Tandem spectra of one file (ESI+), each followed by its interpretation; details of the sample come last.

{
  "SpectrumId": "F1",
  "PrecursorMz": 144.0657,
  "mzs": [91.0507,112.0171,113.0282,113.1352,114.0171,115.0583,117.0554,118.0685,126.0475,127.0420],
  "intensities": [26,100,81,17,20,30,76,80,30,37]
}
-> Best ion formula, uncertain: C6H10NO3+. Much of the strong signal is not assigned to this ion. RT 602 s.

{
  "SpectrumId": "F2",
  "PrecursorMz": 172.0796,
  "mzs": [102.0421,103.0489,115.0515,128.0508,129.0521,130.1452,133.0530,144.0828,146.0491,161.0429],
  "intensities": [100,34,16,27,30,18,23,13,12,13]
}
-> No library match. No confident formula. Mass differences fit CO to 144.0828. RT 613 s.

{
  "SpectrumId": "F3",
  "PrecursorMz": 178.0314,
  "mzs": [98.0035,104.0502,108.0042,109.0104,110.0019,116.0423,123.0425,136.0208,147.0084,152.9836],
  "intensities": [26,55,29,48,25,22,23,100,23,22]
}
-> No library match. Tentative formulas, best first: C9H8NOS+ 0.42. Mass differences fit C2H2O to 136.0208. RT 618 s.

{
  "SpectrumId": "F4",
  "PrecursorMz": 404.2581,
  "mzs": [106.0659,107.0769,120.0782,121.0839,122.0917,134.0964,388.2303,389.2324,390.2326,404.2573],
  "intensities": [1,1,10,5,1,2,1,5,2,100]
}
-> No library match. Tentative formulas, best first: C18H40NNaO5P+ 0.09. RT 625 s.

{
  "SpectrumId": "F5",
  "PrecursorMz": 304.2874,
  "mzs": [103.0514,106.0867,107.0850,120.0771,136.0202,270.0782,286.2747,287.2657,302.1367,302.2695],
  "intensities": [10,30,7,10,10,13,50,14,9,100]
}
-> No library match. Tentative formulas, best first: C17H38NO3+ 0.64. If right, neutral C17H37NO3, [M+H]+. Under C17H38NO3+: fragment formulas: 286.2747 C17H36NO2+, 107.0850 C8H11+, 106.0867 C4H12NO2+. Mass differences fit H2O to 286.2747. RT 628 s.

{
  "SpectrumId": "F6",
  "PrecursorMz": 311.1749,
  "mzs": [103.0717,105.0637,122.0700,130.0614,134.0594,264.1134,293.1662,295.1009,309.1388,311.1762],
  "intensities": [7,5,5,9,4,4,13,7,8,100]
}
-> Best ion formula, uncertain: C19H23N2O2+. RT 629 s.

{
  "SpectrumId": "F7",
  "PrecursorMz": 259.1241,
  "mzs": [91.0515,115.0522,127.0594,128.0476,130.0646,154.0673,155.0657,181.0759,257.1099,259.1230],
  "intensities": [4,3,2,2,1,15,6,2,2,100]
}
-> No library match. No confident formula. Mass differences fit C6H6 to 181.0759. RT 631 s.

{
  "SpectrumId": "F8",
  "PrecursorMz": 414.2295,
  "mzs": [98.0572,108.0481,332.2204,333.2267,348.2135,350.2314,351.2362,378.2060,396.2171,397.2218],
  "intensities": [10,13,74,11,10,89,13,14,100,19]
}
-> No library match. Tentative formulas, best first: C21H36NO5S+ 0.50. If right, neutral C21H35NO5S, [M+H]+. Under C21H36NO5S+: fragment formulas: 396.2171 C21H34NO4S+, 378.2060 C21H32NO3S+, 348.2135 C20H30NO4+, 108.0481 C3H10NOS+. Mass differences fit H2O to 396.2171, 2 H2O to 378.2060. RT 631 s.

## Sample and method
Organism or sample type: Bacteria (unidentified marine isolate)
MS platform: micrOTOF-Q II
Preparation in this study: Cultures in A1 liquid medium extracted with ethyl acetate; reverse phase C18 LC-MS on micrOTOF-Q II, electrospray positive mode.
Sample: material: bacterial culture extract; extract: ethyl acetate; medium: A1 liquid medium; insecticidal activity class: C; method: C18 reverse phase, ESI positive, micrOTOF-Q II
Dataset: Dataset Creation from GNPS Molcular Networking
Tags: Marine, Bacteria
